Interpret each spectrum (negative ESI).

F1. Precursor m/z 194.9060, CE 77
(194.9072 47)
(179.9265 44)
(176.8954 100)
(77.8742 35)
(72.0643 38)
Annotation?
Reads as inorganic or metal-containing ion. Estimated probability 0.65. RT = 424 s

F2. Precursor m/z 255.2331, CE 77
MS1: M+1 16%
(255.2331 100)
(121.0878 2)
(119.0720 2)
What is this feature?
Ion formula probably C16H31O2-. RT = 424 s

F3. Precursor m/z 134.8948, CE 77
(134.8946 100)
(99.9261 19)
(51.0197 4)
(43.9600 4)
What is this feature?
Reads as inorganic or metal-containing ion. A better scan would help confirm this. Estimated probability 0.78. The spectrum may be mixed. RT = 425 s

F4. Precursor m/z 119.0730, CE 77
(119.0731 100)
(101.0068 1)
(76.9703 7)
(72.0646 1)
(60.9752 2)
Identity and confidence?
Reads as inorganic or metal-containing ion. Estimated probability 0.80. RT = 426 s

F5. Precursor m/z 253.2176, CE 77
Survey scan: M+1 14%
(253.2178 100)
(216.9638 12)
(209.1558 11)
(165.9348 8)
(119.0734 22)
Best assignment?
Ion formula probably C16H29O2-. RT = 426 s

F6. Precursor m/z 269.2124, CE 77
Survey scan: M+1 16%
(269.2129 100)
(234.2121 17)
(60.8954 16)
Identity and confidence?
Ion formula probably C16H29O3-. A better scan would help confirm this. RT = 426 s

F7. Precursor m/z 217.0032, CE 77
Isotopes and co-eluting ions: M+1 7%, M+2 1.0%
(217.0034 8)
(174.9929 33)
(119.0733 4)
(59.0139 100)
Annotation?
Neutral losses: C2H2O to 174.9929. Ranked ion formulas (unconfirmed): C4H11O6P2-, score 0.38; C5H5N4O4S-, score 0.14. RT = 427 s

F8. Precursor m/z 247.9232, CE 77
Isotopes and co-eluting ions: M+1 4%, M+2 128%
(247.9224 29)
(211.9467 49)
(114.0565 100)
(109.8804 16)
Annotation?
Reads as inorganic or metal-containing ion. A better scan would help confirm this. Estimated probability 0.78. RT = 428 s

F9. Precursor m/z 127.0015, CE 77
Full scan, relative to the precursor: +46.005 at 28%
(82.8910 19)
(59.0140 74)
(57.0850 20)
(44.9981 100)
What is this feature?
Reads as salt cluster ion (C3H4O4Na-). A better scan would help confirm this. Estimated probability 0.95. RT = 428 s

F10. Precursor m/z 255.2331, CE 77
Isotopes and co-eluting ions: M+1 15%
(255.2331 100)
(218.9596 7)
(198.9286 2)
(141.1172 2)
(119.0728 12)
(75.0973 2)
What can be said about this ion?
The ion is C16H31O2-. RT = 428 s

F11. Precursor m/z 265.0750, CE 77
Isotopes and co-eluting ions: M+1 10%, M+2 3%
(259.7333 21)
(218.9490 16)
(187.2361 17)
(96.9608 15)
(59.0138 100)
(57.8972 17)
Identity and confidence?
Ion formula probably C10H17O6S-. Estimated probability 0.68. RT = 428 s.
Peak formulas, by exact mass: 59.0138 C2H3O2-; 96.9608 HO4S-

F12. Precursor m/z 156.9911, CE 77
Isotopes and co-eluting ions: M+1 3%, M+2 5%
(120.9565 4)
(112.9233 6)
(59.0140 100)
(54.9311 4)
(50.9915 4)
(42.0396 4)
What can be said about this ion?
Neutral losses: H3PO4 to 59.0140. RT = 429 s

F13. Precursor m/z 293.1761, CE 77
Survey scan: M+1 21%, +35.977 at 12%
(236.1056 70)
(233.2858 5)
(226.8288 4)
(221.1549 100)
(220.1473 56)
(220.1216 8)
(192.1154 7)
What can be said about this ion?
Ranked ion formulas (unconfirmed): C17H25O4-, score 0.85. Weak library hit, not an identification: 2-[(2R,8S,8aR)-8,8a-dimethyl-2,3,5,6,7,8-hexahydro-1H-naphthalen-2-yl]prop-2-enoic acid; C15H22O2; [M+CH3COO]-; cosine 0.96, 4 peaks. RT = 429 s

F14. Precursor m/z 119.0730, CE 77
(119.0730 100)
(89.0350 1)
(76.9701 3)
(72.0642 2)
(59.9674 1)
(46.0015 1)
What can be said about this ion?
Reads as inorganic or metal-containing ion. A better scan would help confirm this. Estimated probability 0.78. RT = 429 s

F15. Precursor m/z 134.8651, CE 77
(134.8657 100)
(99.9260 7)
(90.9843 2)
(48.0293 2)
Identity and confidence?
Reads as inorganic or metal-containing ion. A better scan would help confirm this. Estimated probability 0.78. RT = 430 s

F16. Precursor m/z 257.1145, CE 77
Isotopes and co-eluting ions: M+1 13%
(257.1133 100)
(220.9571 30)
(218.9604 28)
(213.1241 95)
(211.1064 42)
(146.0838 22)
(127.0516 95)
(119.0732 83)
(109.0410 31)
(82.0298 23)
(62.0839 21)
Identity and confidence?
The ion is C11H17N2O5-. Likely class: Carboxylic acids and derivatives. A better scan would help confirm this. Estimated probability 0.98. RT = 430 s.
Peak formulas, by exact mass: 82.0298 C4H4NO-; 109.0410 C5H5N2O-; 119.0732 C8H9N-•; 127.0516 C5H7N2O2-; 213.1241 C10H17N2O3- loss of CO2; 257.1133 precursor

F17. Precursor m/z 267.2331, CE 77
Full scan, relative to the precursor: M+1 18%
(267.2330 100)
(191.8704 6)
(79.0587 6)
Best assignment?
Ion formula probably C17H31O2-. A better scan would help confirm this. RT = 430 s

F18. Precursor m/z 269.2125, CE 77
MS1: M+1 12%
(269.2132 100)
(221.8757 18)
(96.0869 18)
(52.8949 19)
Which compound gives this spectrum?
The ion is C16H29O3-. Possibly formed in the source. RT = 431 s

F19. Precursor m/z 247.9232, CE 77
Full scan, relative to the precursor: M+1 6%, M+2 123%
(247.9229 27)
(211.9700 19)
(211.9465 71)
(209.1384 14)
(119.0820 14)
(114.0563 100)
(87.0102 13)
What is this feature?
Reads as inorganic or metal-containing ion. A better scan would help confirm this. Estimated probability 0.78. RT = 431 s

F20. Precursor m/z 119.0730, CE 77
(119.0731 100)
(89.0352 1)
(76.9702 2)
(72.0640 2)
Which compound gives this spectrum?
Reads as inorganic or metal-containing ion. A better scan would help confirm this. Estimated probability 0.78. RT = 433 s

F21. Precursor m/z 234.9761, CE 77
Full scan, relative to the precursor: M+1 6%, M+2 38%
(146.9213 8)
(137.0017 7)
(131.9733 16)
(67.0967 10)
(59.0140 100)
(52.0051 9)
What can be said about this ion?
Reads as inorganic or metal-containing ion. A better scan would help confirm this. Estimated probability 0.78. RT = 433 s

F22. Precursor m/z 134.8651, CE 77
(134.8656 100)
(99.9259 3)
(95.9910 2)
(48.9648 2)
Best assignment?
Reads as inorganic or metal-containing ion. A better scan would help confirm this. Estimated probability 0.78. The spectrum may be mixed. RT = 433 s

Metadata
Species: Escherichia coli
Mass spectrometer: Thermo Orbitrap Exploris 240
Sample metadata: treatment: untreated growth control; time: 4 h; strain: clinical isolate; material: bacterial cell pellet
Project: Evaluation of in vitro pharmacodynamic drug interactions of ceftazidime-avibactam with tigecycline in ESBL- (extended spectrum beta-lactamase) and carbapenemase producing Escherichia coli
